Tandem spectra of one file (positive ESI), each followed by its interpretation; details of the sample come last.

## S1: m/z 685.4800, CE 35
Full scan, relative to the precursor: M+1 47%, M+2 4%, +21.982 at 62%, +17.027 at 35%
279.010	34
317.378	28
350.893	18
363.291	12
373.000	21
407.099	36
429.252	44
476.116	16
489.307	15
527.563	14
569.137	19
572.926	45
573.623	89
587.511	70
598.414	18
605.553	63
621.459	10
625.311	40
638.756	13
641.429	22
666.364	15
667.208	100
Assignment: Tentative composition C38H70O8P+. This scan alone may not settle the call. Much of the strong signal is not assigned to this ion. It comes off at 42.3 min.

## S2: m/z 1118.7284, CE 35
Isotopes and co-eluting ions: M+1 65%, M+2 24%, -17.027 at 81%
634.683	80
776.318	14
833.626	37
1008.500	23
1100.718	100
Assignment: Tentative composition C60H96N9O11+. Another ion of the same compound would help confirm this. Confidence 0.70. It comes off at 42.3 min.
Peak formulas, by exact mass: 1100.718 = C60H94N9O10+ (loss of H2O)

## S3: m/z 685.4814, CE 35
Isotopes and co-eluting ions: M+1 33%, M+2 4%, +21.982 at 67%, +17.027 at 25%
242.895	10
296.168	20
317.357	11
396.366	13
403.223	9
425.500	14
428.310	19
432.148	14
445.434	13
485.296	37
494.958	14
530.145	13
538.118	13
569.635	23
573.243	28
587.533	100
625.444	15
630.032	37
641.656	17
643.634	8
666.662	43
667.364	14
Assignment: Tentative composition C38H70O8P+. This scan alone may not settle the call. Much of the strong signal is not assigned to this ion. It comes off at 42.3 min.

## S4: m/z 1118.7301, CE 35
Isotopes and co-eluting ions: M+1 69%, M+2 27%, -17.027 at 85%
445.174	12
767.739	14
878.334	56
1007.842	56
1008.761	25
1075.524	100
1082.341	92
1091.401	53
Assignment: Tentative composition C60H96N9O11+. Another ion of the same compound would help confirm this. Much of the strong signal is not assigned to this ion. It comes off at 42.3 min.

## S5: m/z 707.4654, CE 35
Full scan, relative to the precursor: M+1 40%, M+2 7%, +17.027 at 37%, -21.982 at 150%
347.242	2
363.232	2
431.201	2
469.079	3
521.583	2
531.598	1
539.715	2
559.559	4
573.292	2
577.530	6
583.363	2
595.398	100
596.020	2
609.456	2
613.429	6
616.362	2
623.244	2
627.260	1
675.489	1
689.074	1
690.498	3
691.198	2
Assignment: Tentative composition C38H69NaO8P+. Another ion of the same compound would help confirm this. It comes off at 42.4 min.

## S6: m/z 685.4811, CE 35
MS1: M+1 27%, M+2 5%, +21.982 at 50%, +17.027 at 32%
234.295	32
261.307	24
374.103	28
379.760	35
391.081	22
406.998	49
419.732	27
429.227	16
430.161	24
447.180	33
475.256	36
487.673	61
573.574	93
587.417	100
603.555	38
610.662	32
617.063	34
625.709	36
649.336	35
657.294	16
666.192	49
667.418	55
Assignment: Tentative composition C38H70O8P+. This scan alone may not settle the call. Much of the strong signal is not assigned to this ion. It comes off at 42.4 min.

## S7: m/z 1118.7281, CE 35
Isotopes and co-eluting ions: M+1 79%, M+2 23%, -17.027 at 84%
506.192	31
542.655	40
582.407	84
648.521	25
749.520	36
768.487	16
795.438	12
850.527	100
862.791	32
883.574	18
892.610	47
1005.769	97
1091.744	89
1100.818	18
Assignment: Tentative composition C60H96N9O11+. Another ion of the same compound would help confirm this. Much of the strong signal is not assigned to this ion. It comes off at 42.4 min.

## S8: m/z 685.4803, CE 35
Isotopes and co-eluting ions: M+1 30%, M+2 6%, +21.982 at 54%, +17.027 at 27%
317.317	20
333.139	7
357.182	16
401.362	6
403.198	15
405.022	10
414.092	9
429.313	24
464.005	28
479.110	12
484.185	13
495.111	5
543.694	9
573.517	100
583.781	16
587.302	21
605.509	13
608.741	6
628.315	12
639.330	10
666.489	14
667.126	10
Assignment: Tentative composition C38H70O8P+. This scan alone may not settle the call. Much of the strong signal is not assigned to this ion. It comes off at 42.4 min.

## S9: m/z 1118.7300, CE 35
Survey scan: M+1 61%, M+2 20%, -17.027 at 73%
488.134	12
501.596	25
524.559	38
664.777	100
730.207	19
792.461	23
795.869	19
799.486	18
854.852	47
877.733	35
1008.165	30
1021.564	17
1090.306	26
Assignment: Tentative composition C60H96N9O11+. Another ion of the same compound would help confirm this. Much of the strong signal is not assigned to this ion. It comes off at 42.4 min.

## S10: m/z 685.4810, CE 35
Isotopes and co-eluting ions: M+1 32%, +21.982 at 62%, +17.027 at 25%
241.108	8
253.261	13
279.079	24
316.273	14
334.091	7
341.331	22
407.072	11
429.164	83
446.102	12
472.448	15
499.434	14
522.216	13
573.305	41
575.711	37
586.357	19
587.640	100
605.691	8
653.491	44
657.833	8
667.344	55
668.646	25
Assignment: Tentative composition C38H70O8P+. This scan alone may not settle the call. Much of the strong signal is not assigned to this ion. It comes off at 42.4 min.

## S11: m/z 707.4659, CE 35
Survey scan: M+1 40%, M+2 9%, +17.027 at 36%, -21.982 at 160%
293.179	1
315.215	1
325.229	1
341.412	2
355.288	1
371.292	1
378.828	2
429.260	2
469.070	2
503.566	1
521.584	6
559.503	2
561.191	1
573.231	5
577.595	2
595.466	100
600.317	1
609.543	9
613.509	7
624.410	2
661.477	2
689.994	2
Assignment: Tentatively the lipid PA 35:3 (C38H69O8P, [M+Na]+). Another ion of the same compound would help confirm this. Confidence 0.67. It comes off at 42.4 min.

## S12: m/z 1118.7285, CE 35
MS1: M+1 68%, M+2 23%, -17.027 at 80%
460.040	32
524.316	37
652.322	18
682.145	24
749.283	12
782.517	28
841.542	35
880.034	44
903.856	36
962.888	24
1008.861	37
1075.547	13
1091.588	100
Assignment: Tentative composition C60H96N9O11+. Another ion of the same compound would help confirm this. Much of the strong signal is not assigned to this ion. It comes off at 42.4 min.

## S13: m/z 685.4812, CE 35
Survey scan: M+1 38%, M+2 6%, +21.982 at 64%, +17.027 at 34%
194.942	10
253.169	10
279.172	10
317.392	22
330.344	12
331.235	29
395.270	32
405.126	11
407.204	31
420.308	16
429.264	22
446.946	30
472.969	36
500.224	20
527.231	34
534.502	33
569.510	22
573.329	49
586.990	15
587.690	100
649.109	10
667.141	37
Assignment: Tentative composition C38H70O8P+. This scan alone may not settle the call. Much of the strong signal is not assigned to this ion. It comes off at 42.5 min.

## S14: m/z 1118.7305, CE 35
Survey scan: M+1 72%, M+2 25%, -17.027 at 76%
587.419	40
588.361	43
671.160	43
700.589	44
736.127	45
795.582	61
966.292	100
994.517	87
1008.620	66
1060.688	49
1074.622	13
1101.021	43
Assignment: Tentative composition C60H96N9O11+. Another ion of the same compound would help confirm this. Much of the strong signal is not assigned to this ion. It comes off at 42.5 min.

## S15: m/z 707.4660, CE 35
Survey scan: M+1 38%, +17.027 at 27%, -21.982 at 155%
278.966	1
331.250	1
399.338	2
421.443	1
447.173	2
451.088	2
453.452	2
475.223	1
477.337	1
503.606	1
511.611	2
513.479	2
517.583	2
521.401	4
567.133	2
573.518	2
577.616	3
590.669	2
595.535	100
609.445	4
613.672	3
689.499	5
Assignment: Tentative composition C38H69NaO8P+. Another ion of the same compound would help confirm this. Much of the strong signal is not assigned to this ion. It comes off at 42.5 min.

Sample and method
Source given for the study: Brassica oleracea var. capitata
MS platform: LTQ-FT (Thermo Fisher Scientific)
Sample: cultivar: Kinkei201gou; organism: Brassica oleracea var. capitata; tissue: leaf
Project: Comparison of leaf metabolites among cabbage varieties
Repository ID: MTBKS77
